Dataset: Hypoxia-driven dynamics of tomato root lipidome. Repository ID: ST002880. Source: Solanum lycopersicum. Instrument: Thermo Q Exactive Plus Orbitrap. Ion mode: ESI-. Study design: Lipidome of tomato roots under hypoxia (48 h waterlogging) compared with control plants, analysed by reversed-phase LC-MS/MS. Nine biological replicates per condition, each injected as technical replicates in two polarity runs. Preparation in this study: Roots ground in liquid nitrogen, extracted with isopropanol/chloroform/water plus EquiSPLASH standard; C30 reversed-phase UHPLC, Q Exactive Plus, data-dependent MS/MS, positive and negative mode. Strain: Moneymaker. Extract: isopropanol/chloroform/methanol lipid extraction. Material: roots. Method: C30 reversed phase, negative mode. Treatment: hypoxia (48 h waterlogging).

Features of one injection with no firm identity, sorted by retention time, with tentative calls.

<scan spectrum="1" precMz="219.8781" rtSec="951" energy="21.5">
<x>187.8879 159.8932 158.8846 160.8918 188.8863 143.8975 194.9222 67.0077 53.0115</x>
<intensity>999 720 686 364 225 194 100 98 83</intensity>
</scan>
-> Reads as inorganic or metal-containing ion.

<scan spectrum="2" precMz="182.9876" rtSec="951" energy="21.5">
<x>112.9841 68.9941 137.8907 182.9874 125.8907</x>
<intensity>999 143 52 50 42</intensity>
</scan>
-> Reads as inorganic or metal-containing ion. A better scan would help confirm this.

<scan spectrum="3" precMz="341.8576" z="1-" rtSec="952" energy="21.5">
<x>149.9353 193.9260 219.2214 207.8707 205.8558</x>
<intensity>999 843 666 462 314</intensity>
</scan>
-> Reads as inorganic or metal-containing ion.

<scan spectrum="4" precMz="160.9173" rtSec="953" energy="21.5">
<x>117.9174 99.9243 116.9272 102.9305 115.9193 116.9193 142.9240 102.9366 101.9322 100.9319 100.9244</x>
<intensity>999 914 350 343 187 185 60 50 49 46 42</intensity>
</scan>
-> Reads as inorganic or metal-containing ion. The spectrum may be mixed.

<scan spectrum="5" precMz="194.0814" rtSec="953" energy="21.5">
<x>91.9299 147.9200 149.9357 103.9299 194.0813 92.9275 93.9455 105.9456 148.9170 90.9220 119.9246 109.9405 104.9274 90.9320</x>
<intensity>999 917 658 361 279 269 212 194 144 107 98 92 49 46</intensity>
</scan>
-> Reads as inorganic or metal-containing ion. The spectrum may be mixed.

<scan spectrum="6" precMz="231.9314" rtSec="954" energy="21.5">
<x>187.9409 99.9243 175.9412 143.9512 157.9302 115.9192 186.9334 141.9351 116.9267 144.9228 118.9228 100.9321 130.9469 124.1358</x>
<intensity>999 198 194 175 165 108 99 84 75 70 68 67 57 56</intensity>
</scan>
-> Reads as inorganic or metal-containing ion.

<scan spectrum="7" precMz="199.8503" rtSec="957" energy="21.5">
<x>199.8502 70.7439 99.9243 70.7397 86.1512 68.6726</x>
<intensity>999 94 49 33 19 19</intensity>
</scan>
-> Reads as inorganic or metal-containing ion. A better scan would help confirm this.

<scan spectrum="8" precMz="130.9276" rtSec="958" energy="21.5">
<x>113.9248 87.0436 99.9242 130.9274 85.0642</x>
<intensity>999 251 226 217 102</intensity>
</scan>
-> Reads as inorganic or metal-containing ion.
